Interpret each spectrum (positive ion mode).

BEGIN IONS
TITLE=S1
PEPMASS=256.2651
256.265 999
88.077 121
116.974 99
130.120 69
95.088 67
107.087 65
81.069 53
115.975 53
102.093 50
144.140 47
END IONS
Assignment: The ion is C16H34NO+. A better scan would help confirm this. RT 226 s.

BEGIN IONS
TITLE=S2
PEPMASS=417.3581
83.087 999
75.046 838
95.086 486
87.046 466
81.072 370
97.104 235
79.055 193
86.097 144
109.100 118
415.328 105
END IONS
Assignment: Small ions: 95.086 C7H11+, 87.046 C4H7O2+, 86.097 C5H12N+, 83.087 C6H11+, 81.072 C6H9+, 79.055 C6H7+. No confident formula. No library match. RT 227 s.

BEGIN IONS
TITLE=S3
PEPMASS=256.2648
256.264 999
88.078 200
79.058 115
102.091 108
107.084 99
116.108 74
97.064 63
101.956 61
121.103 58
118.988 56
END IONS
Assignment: The ion is C16H34NO+. A better scan would help confirm this. RT 227 s.

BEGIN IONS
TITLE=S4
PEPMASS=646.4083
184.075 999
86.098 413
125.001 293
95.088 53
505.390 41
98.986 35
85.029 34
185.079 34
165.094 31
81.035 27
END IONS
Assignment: Best ion formula, uncertain: C33H61NO9P+. Confidence 0.51. RT 228 s.
Assigned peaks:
86.098 C5H12N+
505.390 C31H53O5+

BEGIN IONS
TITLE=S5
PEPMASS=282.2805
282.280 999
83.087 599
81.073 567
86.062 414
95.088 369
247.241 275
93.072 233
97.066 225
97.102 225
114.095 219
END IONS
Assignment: The ion is C18H36NO+. A better scan would help confirm this. RT 229 s.

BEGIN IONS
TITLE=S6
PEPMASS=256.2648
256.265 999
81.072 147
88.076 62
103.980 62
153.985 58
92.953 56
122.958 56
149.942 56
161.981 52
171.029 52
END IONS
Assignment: The ion is C16H34NO+. A better scan would help confirm this. RT 229 s.

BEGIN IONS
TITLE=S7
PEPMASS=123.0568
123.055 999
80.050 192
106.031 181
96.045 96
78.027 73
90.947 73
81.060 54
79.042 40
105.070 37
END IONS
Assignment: Likely formula C6H6N2O ([M+H]+, ion C6H7N2O+). RT 229 s.

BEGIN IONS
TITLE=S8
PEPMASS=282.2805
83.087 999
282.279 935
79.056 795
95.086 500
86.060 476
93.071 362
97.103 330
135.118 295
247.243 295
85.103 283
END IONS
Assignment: The ion is C18H36NO+. Confidence 1.00. RT 230 s.
Assigned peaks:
83.087 C6H11+
86.060 C4H8NO+
93.071 C7H9+
95.086 C7H11+
97.103 C7H13+
135.118 C10H15+
247.243 C18H31+
282.279 precursor

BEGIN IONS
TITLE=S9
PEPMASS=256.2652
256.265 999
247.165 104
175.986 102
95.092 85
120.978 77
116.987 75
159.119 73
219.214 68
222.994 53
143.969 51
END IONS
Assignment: Best ion formula, uncertain: C16H34NO+. A better scan would help confirm this. RT 230 s.

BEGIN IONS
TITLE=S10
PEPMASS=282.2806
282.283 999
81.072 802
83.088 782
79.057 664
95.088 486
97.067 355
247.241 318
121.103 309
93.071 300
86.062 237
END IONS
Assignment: The ion is C18H36NO+. RT 231 s.

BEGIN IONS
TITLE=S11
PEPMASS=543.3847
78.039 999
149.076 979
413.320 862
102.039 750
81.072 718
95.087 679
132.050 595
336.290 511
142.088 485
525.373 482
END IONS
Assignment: Likely formula C29H54N2O5S ([M+H]+, ion C29H55N2O5S+). Confidence 0.98. RT 236 s.
Structure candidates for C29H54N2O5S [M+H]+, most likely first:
CCCCCCCCC=CCCCCCCCC(=O)SCCNC(=O)CCNC(=O)C(O)C(C)(C)CO (in silico) (6%)
CCCCCCCCC=CCCCCCCCC(=O)NCCSC(=O)CCNC(=O)C(O)C(C)(C)CO (4%)
none of these (90%)
Assigned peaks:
95.087 C7H11+
102.039 C4H8NS+
142.088 C7H12NO2+
336.290 C21H38NO2+
525.373 C29H53N2O4S+

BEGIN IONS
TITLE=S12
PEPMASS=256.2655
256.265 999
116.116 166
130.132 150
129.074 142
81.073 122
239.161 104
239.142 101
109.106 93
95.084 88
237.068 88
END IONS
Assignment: Best ion formula, uncertain: C16H34NO+. A better scan would help confirm this. RT 236 s.

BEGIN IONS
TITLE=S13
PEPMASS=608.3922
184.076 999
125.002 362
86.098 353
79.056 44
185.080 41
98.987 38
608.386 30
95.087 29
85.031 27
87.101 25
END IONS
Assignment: A weak lead: PC 22:1;O, C30H58NO9P, [M+H]+. Confidence 0.63. RT 236 s.
Assigned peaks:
79.056 C6H7+
86.098 C5H12N+
608.386 precursor

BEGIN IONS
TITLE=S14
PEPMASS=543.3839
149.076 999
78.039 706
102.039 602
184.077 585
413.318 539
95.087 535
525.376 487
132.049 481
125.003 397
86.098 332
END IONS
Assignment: Mass differences fit H2O to 525.376. Small ions: 95.087 C7H11+. No confident formula. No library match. RT 237 s.

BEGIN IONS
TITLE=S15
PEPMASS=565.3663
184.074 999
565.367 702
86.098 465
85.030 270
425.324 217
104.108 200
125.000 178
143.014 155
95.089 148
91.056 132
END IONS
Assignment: Small ions: 104.108 C5H14NO+, 86.098 C5H12N+, 85.030 C4H5O2+. No confident formula. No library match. RT 237 s.

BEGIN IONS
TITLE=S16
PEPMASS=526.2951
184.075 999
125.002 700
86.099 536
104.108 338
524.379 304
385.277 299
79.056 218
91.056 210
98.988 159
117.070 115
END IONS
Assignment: Best ion formula, uncertain: C27H45NO7P+. Confidence 0.52. RT 237 s.
Assigned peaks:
79.056 C6H7+
91.056 C7H7+
104.108 C5H14NO+
117.070 C9H9+
385.277 C25H37O3+

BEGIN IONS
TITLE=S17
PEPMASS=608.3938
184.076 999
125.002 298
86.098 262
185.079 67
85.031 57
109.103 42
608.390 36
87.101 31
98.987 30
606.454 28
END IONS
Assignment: A weak lead: PC 22:1;O, C30H58NO9P, [M+H]+. Confidence 0.63. RT 238 s.
Assigned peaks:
184.076 C12H10NO+
608.390 precursor

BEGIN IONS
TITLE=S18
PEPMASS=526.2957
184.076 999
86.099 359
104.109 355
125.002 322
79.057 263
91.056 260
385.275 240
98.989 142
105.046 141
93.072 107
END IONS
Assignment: Best ion formula, uncertain: C27H45NO7P+. Confidence 0.52. RT 239 s.
Assigned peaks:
93.072 C7H9+
104.109 C5H14NO+
184.076 C12H10NO+
385.275 C25H37O3+

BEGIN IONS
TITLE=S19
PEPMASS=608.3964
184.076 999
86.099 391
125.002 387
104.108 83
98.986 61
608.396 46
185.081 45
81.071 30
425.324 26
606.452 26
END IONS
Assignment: A weak lead: PC 22:1;O, C30H58NO9P, [M+H]+. Confidence 0.63. RT 241 s.
Assigned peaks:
104.108 C5H14NO+
608.396 precursor

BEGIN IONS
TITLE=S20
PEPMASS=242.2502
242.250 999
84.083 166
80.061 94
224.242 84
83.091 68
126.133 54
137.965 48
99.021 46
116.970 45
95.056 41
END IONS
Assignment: Best ion formula, uncertain: C15H32NO+. A better scan would help confirm this. RT 241 s.

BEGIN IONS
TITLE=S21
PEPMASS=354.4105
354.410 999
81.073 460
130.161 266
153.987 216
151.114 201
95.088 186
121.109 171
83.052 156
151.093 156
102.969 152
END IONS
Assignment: Small ions: 130.161 C8H20N+. No confident formula. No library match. RT 242 s.

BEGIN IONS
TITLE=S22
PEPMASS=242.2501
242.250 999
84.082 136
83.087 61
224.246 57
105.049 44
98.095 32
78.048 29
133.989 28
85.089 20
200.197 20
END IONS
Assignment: Likely formula C15H31NO ([M+H]+, ion C15H32NO+). A better scan would help confirm this. Confidence 0.75. RT 243 s.
Structure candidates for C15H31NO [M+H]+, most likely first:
octapinol, CCCC(CCC)CC1CCN(CCO)CC1 (31%)
none of these (69%)
Assigned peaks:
83.087 C6H11+
84.082 C5H10N+
98.095 C6H12N+
242.250 precursor

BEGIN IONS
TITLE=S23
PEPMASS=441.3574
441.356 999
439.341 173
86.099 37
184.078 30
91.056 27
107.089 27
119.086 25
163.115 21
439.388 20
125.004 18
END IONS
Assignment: The ion is C24H50NaO5+. Another ion of the same compound would help confirm this. RT 244 s.

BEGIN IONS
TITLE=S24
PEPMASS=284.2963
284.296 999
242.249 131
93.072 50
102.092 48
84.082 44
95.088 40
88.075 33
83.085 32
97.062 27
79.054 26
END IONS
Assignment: Best ion formula, uncertain: C18H38NO+. Confidence 0.84. RT 246 s.
Structure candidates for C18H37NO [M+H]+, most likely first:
13-methyl-N-propan-2-yltetradecanamide, CC(C)CCCCCCCCCCCC(=O)NC(C)C (5%)
N-butyltetradecanamide, CCCCCCCCCCCCCC(=O)NCCCC (5%)
none of these (90%)
Assigned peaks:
79.054 C6H7+
83.085 C6H11+
84.082 C5H10N+
88.075 C4H10NO+
102.092 C5H12NO+
242.249 C15H32NO+
284.296 precursor

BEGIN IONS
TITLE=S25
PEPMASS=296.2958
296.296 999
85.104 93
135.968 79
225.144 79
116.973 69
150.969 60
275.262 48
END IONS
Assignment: Best ion formula, uncertain: C19H38NO+. A better scan would help confirm this. RT 247 s.

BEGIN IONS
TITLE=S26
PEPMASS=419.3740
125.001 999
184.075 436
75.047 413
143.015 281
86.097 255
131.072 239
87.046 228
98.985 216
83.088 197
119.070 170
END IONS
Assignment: Small ions: 86.097 C5H12N+. No confident formula. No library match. RT 249 s.

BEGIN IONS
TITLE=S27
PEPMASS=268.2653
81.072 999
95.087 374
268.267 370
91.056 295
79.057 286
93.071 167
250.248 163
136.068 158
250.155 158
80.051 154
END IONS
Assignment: Small ions: 95.087 C7H11+. No confident formula. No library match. RT 253 s.

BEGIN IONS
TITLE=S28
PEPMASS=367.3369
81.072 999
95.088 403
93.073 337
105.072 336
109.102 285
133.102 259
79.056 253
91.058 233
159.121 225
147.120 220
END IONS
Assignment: Best ion formula, uncertain: C27H43+. Some main peaks are unassigned, so the spectrum may be mixed. RT 254 s.

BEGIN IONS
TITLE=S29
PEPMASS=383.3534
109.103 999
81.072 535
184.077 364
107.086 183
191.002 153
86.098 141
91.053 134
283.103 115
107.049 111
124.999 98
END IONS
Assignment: Small ions: 109.103 C8H13+, 86.098 C5H12N+. No confident formula. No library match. RT 254 s.

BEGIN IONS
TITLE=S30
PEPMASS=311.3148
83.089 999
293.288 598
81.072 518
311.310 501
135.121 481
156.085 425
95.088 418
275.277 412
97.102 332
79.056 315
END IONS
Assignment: Small ions: 97.102 C7H13+, 95.088 C7H11+, 81.072 C6H9+, 79.056 C6H7+. No confident formula. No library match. RT 257 s.

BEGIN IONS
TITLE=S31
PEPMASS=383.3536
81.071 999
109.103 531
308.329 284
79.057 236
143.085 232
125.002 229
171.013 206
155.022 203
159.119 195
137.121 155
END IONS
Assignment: Best ion formula, uncertain: C24H47O3+. A better scan would help confirm this. RT 258 s.

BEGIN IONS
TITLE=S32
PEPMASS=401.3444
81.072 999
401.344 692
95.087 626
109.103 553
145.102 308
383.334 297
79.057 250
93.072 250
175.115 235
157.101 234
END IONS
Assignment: Mass differences fit H2O to 383.334. Small ions: 109.103 C8H13+, 95.087 C7H11+, 81.072 C6H9+. No confident formula. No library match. RT 258 s.

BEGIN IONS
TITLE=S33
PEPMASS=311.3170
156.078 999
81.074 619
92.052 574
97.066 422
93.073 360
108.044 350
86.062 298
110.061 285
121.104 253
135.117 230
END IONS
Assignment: No confident formula. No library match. RT 261 s.

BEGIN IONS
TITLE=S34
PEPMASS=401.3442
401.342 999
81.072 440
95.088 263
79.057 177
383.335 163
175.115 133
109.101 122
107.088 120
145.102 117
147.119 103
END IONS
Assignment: The ion is C27H45O2+. RT 261 s.

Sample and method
MS platform: maXis
Sample metadata: run type: pooled QC
Title: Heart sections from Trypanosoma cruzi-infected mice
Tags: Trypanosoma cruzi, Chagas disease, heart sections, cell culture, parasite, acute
